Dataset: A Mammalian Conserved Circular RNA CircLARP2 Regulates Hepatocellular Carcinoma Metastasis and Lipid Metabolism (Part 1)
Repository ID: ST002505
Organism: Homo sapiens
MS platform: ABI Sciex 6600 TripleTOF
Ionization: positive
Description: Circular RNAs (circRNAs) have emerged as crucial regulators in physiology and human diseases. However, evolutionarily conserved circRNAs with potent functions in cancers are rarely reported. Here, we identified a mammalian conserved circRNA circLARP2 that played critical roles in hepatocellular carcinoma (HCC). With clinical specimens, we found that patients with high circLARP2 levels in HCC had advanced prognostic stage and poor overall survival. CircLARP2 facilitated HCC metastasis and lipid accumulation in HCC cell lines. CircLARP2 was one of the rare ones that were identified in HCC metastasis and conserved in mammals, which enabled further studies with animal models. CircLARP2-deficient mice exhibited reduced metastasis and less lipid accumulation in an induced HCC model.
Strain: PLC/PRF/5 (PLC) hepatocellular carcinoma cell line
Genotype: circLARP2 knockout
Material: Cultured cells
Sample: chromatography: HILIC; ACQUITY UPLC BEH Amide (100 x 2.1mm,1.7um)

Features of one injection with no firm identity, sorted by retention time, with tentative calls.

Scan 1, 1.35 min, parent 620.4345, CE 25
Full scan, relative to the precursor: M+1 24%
abundant (above 33% of base peak):
89.0600 [C4H9O2+], 133.0857 [C6H13O3+], 177.1120 [C8H17O4+], 277.2156 [C18H29O2+], 603.4084
less abundant (8-33%):
87.0443 [C4H7O2+], 121.0648 [C8H9O+], 131.0704 [C6H11O3+], 165.0906 [C10H13O2+], 209.1169 [C12H17O3+], 221.1376 [C10H21O5+], 233.1894 [C16H25O+], 321.2419 [C20H33O3+], 491.2837, 620.4374 [C32H62NO10+ (precursor)]
low abundance (below 8%):
147.0798 [C10H11O+], 149.0960, 167.1060, 175.0959 [C8H15O4+], 191.1060 [C12H15O2+], 193.1223, 211.1325 [C12H19O3+], 215.1625, 235.1323, 253.1422, 255.1597, 259.2053 [C18H27O+], 275.2343, 283.1733, 299.1824, 303.2308, 315.1789, 327.2001, 447.2599, 515.3563, 559.3843
Assignment: [M+NH4]+ of C32H58O10; best candidate, uncertain: Igepal CA, CC(C)(C)CC(C)(C)c1ccc(OCCOCCOCCOCCOCCOCCOCCOCCOCCO)cc1. Estimated probability 0.65.
Chance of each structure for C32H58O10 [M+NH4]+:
- Igepal CA, CC(C)(C)CC(C)(C)c1ccc(OCCOCCOCCOCCOCCOCCOCCOCCOCCO)cc1 (65%)
- CCCCCCCCc1ccc(OCCOCCOCCOCCOCCOCCOCCOCCOCCO)cc1 (6%)
- something else (29%)

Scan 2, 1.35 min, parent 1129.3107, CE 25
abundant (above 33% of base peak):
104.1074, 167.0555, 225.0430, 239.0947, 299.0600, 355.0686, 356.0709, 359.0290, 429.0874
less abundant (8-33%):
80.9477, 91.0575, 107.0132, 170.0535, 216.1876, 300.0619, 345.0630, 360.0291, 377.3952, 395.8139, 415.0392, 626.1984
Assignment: Reads as siloxane background ion. Estimated probability 0.95.

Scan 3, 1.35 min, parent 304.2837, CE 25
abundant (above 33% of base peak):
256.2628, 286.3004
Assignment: Best ion formula, uncertain: C17H38NO3+. This scan alone may not settle the call. The spectrum may be mixed.

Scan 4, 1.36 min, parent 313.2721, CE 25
abundant (above 33% of base peak):
85.0287 [C4H5O2+], 91.0545 [C7H7+], 198.1273, 313.2728 [C19H37O3+ (precursor)]
less abundant (8-33%):
95.0858 [C7H11+], 257.1099
low abundance (below 8%):
81.0703 [C6H9+], 83.0860 [C6H11+], 85.1016 [C6H13+], 97.1013, 106.0653, 109.1013 [C8H13+], 123.1168, 181.1006, 211.2049, 248.8995, 257.2477, 271.2258
Assignment: Best ion formula, uncertain: C19H37O3+. This scan alone may not settle the call. Estimated probability 0.61.

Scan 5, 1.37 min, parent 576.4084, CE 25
abundant (above 33% of base peak):
89.0600 [C4H9O2+], 133.0857 [C6H13O3+], 165.0907 [C10H13O2+], 177.1117 [C8H17O4+], 277.2155 [C18H29O2+], 559.3828 [C30H55O9+ loss of NH3]
less abundant (8-33%):
87.0444 [C4H7O2+], 121.0648 [C8H9O+], 131.0699 [C6H11O3+], 147.0800 [C10H11O+], 209.1165 [C12H17O3+], 233.1897 [C16H25O+], 321.2428, 447.2583 [C22H39O9+], 576.4156 [C30H58NO9+ (precursor)]
low abundance (below 8%):
119.0857, 130.0862, 149.0960, 163.1118, 167.1056, 175.0961 [C8H15O4+], 191.1070 [C12H15O2+], 193.1230, 211.1326, 221.1380 [C10H21O5+], 235.1332, 253.1420, 255.1588, 259.2062 [C18H27O+], 275.2343, 303.2319, 315.1794, 355.0714, 359.2057, 403.2323, 515.3552
Assignment: [M+NH4]+ of C30H54O9; best candidate, uncertain: Anapoe-X-114, CC(C)(C)CC(C)(C)c1ccc(OCCOCCOCCOCCOCCOCCOCCOCCO)cc1. Estimated probability 0.53.
Chance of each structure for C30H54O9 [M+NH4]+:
- Anapoe-X-114, CC(C)(C)CC(C)(C)c1ccc(OCCOCCOCCOCCOCCOCCOCCOCCO)cc1 (53%)
- CCCCCCCCc1ccc(OCCOCCOCCOCCOCCOCCOCCOCCO)cc1 (11%)
- something else (36%)

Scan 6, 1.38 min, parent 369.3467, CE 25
abundant (above 33% of base peak):
310.2733 [C19H36NO2+ loss of C3H9N]
less abundant (8-33%):
100.0760 [C5H10NO+]
low abundance (below 8%):
90.9769, 119.0858, 220.1671, 220.9330, 334.2809
Assignment: Best ion formula, uncertain: C22H45N2O2+. This ion alone may not settle the call. Estimated probability 0.80.

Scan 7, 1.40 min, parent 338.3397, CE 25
abundant (above 33% of base peak):
338.3410 [C22H44NO+ (precursor)]
less abundant (8-33%):
81.0699 [C6H9+], 83.0859 [C6H11+], 85.0286, 95.0856 [C7H11+], 97.1013 [C7H13+], 109.1013 [C8H13+], 111.1169 [C8H15+], 135.1168 [C10H15+], 149.1322 [C11H17+], 198.1269, 303.3042 [C22H39+ loss of H2O + NH3], 321.3132
low abundance (below 8%):
80.9480, 85.1012 [C6H13+], 89.0599, 90.9767, 91.0544 [C7H7+], 97.0649 [C6H9O+], 100.0759 [C5H10NO+], 111.0803 [C7H11O+], 114.0915 [C6H12NO+], 121.1009 [C9H13+], 123.1167 [C9H15+], 125.0962 [C8H13O+], 125.1317 [C9H17+], 128.1060, 139.1108, 142.1224 [C8H16NO+], 153.1272 [C10H17O+], 163.1471, 212.2001 [C13H26NO+], 240.2332 [C15H30NO+ loss of C7H14], 268.2618, 320.1443, 321.2696
Assignment: Best ion formula, uncertain: C22H44NO+. This scan alone may not settle the call. Estimated probability 0.81.

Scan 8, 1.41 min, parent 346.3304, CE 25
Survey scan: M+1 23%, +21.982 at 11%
abundant (above 33% of base peak):
346.3306 [C20H44NO3+ (precursor)]
low abundance (below 8%):
284.2942 [C18H38NO+ loss of C2H6O2], 328.3208 [C20H42NO2+ loss of H2O]
Assignment: Tentatively 2-[2-(2-hydroxyethoxy)ethyl-tetradecylamino]ethanol, CCCCCCCCCCCCCCN(CCO)CCOCCO or a related isomer (C20H43NO3, [M+H]+). Class: Organonitrogen compounds. Estimated probability 0.65.
Chance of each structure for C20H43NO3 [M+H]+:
- 2-[2-(2-hydroxyethoxy)ethyl-tetradecylamino]ethanol, CCCCCCCCCCCCCCN(CCO)CCOCCO (65%)
- something else (35%)

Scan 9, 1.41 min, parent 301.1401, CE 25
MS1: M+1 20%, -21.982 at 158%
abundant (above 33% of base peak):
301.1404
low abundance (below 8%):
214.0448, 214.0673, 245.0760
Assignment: Best ion formula, uncertain: C16H22NaO4+. This scan alone may not settle the call.

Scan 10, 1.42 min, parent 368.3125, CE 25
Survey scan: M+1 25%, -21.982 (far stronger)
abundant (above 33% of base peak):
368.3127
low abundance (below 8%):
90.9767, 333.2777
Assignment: Composition C20H43NNaO3+; not identified further. This ion alone may not settle the call.

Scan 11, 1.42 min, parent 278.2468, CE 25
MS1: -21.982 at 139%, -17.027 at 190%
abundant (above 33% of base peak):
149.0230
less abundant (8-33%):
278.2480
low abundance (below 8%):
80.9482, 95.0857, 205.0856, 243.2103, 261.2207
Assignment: Composition C18H32NO+; not identified further. This scan alone may not settle the call. Much of the strong signal is not assigned to this ion.

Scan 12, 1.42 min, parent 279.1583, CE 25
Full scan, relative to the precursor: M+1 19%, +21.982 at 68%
abundant (above 33% of base peak):
149.0230 [C8H5O3+]
low abundance (below 8%):
205.0854
Assignment: Tentatively Dibutyl phthalate, CCCCOC(=O)c1ccccc1C(=O)OCCCC or a related isomer (C16H22O4, [M+H]+). Estimated probability 0.52.
Chance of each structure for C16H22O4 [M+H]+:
- Dibutyl phthalate, CCCCOC(=O)c1ccccc1C(=O)OCCCC (48%)
- Diisobutyl phthalate, CC(C)COC(=O)c1ccccc1C(=O)OCC(C)C (6%)
- Octyl hydrogen phthalate, CCCCCCCCOC(=O)c1ccccc1C(=O)O (4%)
- Butyl isobutyl phthalate, CCCCOC(=O)c1ccccc1C(=O)OCC(C)C (4%)
- something else (38%)

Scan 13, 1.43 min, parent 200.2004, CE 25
abundant (above 33% of base peak):
200.2003 [C12H26NO+ (precursor)]
low abundance (below 8%):
88.0760 [C4H10NO+], 102.0915 [C5H12NO+ loss of C7H14], 116.1069 [C6H14NO+ loss of C6H12]
Assignment: Tentatively Dodecanamide, CCCCCCCCCCCC(N)=O or a related isomer (C12H25NO, [M+H]+). Estimated probability 0.60.
Chance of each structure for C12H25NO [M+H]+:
- Dodecanamide, CCCCCCCCCCCC(N)=O (60%)
- something else (40%)

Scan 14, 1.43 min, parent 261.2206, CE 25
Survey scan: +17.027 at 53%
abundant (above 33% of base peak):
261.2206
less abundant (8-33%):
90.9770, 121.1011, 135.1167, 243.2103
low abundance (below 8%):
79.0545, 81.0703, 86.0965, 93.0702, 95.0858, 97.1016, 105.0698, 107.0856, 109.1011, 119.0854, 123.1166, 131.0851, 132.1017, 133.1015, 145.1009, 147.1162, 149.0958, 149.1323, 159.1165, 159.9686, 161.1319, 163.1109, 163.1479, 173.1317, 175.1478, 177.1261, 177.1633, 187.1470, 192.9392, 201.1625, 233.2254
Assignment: Losses from the precursor: H2O to 243.2103. Fragments with one fitting formula: 163.1479 C12H19+, 159.1165 C12H15+, 149.1323 C11H17+, 149.0958 C10H13O+, 145.1009 C11H13+, 135.1167 C10H15+, 133.1015 C10H13+, 131.0851 C10H11+, 123.1166 C9H15+, 121.1011 C9H13+, 119.0854 C9H11+, 109.1011 C8H13+, 107.0856 C8H11+, 105.0698 C8H9+, 97.1016 C7H13+, 95.0858 C7H11+, 93.0702 C7H9+, 81.0703 C6H9+, 79.0545 C6H7+. No confident formula. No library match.

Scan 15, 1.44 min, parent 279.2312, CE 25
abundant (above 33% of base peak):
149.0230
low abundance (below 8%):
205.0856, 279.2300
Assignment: Composition C18H31O2+; not identified further. This scan alone may not settle the call. Much of the strong signal is not assigned to this ion. The spectrum may be mixed.

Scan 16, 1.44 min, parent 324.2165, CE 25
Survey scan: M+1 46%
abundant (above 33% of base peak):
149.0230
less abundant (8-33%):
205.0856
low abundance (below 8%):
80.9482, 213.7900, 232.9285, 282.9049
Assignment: No confident formula. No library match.
